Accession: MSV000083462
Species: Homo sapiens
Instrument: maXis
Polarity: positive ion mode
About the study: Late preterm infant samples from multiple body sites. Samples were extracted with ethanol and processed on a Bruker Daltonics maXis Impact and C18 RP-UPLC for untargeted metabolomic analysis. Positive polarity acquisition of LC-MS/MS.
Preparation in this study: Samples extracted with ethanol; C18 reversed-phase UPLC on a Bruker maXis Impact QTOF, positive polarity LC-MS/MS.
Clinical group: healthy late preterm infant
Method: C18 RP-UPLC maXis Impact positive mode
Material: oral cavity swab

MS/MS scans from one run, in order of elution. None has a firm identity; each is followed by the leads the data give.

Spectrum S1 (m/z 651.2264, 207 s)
strong (>30%): 89.061 133.087 177.114 337.108
medium (5-30%): 87.046 [C4H7O2+] 221.140 338.112 635.390 636.395
weak (<5%): 131.072 [C6H11O3+] 134.091 175.098 [C8H15O4+] 265.169 339.115
Interpretation: Ion formula probably C36H36NaO10+.

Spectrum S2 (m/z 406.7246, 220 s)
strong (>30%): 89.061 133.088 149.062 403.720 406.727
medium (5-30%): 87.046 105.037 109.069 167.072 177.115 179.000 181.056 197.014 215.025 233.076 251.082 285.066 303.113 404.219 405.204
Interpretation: Small ions: 89.061 C4H9O2+, 87.046 C4H7O2+. Often a marker: 89.061 (polyethylene glycol unit); isomers are possible.

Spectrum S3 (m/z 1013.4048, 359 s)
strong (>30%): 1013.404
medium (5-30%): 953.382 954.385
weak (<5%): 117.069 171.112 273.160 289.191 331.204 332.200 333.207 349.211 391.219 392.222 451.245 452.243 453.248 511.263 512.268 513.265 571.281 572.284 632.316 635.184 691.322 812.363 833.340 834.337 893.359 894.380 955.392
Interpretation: Neutral losses: C2H4O2 to 953.382, C6H12O6 to 833.340.

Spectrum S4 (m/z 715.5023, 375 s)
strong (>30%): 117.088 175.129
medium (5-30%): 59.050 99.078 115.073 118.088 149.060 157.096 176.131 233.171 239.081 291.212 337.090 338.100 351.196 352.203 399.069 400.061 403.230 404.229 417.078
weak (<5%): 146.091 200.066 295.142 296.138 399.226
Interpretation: Small ions: 118.088 C5H12NO2+, 59.050 C3H7O+.

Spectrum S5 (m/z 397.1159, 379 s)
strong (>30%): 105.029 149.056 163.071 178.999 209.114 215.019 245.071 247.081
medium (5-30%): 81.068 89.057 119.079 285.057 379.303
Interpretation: Formula candidates: C17H22N2O7P+ 0.09.

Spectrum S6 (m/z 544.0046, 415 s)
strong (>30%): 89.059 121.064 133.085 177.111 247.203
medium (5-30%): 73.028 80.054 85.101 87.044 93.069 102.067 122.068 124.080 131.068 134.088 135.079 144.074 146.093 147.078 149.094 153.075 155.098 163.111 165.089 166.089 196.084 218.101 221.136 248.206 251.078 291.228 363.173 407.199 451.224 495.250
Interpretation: Small ions: 89.059 C4H9O2+, 87.044 C4H7O2+, 85.101 C6H13+, 73.028 C3H5O2+. Often a marker: 89.059 (polyethylene glycol unit); isomers are possible.

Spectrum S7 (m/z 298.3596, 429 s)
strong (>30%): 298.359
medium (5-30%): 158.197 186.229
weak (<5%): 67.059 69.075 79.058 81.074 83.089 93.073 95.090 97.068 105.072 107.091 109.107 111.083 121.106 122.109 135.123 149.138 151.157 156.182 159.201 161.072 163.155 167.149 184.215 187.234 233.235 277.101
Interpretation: No confident match or formula.

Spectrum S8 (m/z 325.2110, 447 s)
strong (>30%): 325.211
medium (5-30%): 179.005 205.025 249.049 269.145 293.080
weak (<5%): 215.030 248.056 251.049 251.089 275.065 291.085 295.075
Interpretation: Reads as metal adduct ion.
